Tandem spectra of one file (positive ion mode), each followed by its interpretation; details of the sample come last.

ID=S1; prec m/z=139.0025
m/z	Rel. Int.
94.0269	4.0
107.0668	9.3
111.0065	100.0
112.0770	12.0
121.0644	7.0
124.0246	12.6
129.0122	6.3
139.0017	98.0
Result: Tentative composition C6H3O4+. This scan alone may not settle the call. RT = 0.4 min

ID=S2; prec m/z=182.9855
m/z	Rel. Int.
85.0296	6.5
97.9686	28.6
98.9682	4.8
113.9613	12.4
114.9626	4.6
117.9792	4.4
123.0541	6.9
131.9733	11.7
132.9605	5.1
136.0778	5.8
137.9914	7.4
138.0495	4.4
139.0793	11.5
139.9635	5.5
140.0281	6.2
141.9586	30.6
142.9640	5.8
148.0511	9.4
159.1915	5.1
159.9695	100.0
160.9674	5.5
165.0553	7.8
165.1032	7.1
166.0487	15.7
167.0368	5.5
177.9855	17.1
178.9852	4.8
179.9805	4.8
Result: Likely inorganic or metal-containing ion. Estimated probability 0.80. RT = 0.5 min

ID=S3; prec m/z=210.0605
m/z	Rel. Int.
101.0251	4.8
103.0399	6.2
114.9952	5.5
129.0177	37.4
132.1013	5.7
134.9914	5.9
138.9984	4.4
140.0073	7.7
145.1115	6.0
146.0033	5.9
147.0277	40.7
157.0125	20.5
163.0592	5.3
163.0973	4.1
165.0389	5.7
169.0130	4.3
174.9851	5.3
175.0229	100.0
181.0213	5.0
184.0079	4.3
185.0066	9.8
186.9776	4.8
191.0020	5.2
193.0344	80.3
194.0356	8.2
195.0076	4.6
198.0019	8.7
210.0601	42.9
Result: [M+NH4]+ of C6H8O7, probably Citric acid, O=C(O)CC(O)(CC(=O)O)C(=O)O. Class: Carboxylic acids and derivatives. Estimated probability 0.77. RT = 0.4 min.
Fragment ions: 103.0399 C4H7O3+ (loss of C2H5NO4) | 129.0177 C5H5O4+ (loss of CH7NO3) | 134.9914 C3H3O6+ (loss of C3H9NO) | 157.0125 C6H5O5+ (loss of 2 H2O + NH3) | 165.0389 C5H9O6+ (loss of CH3NO) | 175.0229 C6H7O6+ (loss of H2O + NH3) | 193.0344 C6H9O7+ (loss of NH3) | 210.0601 precursor
Chance of each structure for C6H8O7 [M+NH4]+: Citric acid, O=C(O)CC(O)(CC(=O)O)C(=O)O 0.77 | Isocitric acid, O=C(O)CC(C(=O)O)C(O)C(=O)O 0.03 | none of these 0.20

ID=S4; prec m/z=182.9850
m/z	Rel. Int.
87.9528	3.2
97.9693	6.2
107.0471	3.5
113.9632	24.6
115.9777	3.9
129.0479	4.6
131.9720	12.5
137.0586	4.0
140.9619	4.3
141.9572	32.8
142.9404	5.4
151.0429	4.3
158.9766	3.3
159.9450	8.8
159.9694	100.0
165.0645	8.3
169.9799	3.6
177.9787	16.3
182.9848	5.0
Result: Likely inorganic or metal-containing ion. Estimated probability 0.80. RT = 1.1 min

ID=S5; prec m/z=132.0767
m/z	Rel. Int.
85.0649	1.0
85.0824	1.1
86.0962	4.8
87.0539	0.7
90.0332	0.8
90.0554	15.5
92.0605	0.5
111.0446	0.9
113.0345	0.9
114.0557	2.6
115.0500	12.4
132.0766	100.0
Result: Ion C4H10N3O2+, likely [M+H]+ of C4H9N3O2; structure open. Class: Carboxylic acids and derivatives. This scan alone may not settle the call. Estimated probability 0.89. RT = 0.3 min.
Fragment ions: 90.0554 C3H8NO2+ (loss of CH2N2) | 115.0500 C4H7N2O2+ (loss of NH3) | 132.0766 precursor
Chance of each structure for C4H9N3O2 [M+H]+: Creatine, CN(CC(=O)O)C(=N)N 0.43 | 2-carbamimidamidopropanoic acid, CC(NC(=N)N)C(=O)O 0.10 | 3-(hydrazinylmethylideneamino)propanoic acid, NN=CNCCC(=O)O 0.05 | none of these 0.42

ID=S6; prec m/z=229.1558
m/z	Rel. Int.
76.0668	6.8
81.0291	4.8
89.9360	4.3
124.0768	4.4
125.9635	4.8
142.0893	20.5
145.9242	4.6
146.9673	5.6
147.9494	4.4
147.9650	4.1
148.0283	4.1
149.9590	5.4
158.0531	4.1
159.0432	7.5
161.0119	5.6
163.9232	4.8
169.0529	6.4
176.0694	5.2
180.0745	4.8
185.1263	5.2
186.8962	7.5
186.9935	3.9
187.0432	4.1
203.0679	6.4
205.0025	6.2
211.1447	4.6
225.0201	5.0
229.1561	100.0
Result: Precursor loses H2O to 211.1447. No confident formula. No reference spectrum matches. RT = 0.5 min

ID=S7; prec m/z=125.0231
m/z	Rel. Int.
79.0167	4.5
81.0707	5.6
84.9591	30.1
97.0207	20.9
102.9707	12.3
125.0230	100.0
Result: Tentative composition C6H5O3+. RT = 0.8 min

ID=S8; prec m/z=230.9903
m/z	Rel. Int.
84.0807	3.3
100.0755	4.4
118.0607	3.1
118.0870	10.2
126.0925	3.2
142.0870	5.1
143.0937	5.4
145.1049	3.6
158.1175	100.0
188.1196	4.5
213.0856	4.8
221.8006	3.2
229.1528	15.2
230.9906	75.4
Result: Tentative composition C6H8KO7+. This ion alone may not settle the call. RT = 0.3 min

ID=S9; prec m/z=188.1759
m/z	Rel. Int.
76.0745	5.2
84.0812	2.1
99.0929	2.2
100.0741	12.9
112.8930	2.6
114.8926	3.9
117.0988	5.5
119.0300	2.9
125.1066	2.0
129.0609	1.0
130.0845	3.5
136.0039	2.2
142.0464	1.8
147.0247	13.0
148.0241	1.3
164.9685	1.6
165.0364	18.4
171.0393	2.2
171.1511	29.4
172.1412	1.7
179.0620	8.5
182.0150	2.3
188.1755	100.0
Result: Ion formula C9H22N3O+; adduct and structure open. This scan alone may not settle the call. RT = 0.3 min

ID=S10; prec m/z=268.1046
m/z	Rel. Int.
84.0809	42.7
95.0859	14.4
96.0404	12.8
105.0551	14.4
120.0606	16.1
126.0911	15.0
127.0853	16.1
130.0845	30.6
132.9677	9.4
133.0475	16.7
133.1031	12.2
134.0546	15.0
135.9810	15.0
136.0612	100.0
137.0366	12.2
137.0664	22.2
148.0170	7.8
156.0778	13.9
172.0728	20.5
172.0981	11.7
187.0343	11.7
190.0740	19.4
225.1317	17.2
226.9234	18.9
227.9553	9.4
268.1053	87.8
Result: Tentative composition C10H14N5O4+. Estimated probability 0.63. RT = 0.5 min.
Fragment ions: 84.0809 C5H10N+ (loss of C5H4N4O4) | 95.0859 C7H11+ (loss of C3H3N5O4) | 105.0551 C4H9O3+ (loss of C6H5N5O) | 126.0911 C7H12NO+ (loss of C3H2N4O3) | 156.0778 C6H10N3O2+ (loss of C4H4N2O2) | 172.0728 C6H10N3O3+ (loss of C4H4N2O) | 172.0981 C8H14NO3+ (loss of C2N4O) | 268.1053 precursor

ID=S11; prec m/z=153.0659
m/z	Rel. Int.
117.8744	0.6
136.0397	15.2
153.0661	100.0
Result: Tentatively N1-Methyl-4-pyridone-3-carboxamide, Cn1ccc(=O)c(C(N)=O)c1 (C7H8N2O2, [M+H]+). This scan alone may not settle the call. Estimated probability 0.69. RT = 0.6 min.
Fragment ions: 136.0397 C7H6NO2+ (loss of NH3) | 153.0661 precursor
Chance of each structure for C7H8N2O2 [M+H]+: N1-Methyl-4-pyridone-3-carboxamide, Cn1ccc(=O)c(C(N)=O)c1 0.69 | none of these 0.31

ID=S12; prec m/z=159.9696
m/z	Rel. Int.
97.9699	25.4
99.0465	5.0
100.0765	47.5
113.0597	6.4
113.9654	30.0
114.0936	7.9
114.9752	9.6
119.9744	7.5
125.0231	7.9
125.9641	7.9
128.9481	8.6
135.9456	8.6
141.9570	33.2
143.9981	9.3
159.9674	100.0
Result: Likely inorganic or metal-containing ion. Estimated probability 0.80. RT = 0.9 min

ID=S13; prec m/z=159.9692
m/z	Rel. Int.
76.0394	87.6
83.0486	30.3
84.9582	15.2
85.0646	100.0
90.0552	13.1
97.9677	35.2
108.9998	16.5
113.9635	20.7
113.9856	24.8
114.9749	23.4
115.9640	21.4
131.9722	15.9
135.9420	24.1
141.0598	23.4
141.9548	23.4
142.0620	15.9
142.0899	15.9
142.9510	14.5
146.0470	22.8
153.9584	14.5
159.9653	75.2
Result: Likely inorganic or metal-containing ion. This scan alone may not settle the call. Estimated probability 0.73. RT = 1.6 min

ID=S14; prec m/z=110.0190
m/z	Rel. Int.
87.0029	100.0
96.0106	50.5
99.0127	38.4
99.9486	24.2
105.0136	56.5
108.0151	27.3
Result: Reads as magnesium adduct ion (MgC2H7O2Na+). This scan alone may not settle the call. Estimated probability 0.78. RT = 1.4 min

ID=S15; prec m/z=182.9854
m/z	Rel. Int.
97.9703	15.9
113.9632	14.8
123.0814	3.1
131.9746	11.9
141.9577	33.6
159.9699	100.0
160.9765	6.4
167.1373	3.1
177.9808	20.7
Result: Likely inorganic or metal-containing ion. Estimated probability 0.80. RT = 1.6 min

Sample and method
Species: Mus musculus
MS platform: maXis
Preparation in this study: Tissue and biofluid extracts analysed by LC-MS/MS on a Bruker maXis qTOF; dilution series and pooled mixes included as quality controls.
Treatment: saline, Streptococcus
Material: urine
Dataset: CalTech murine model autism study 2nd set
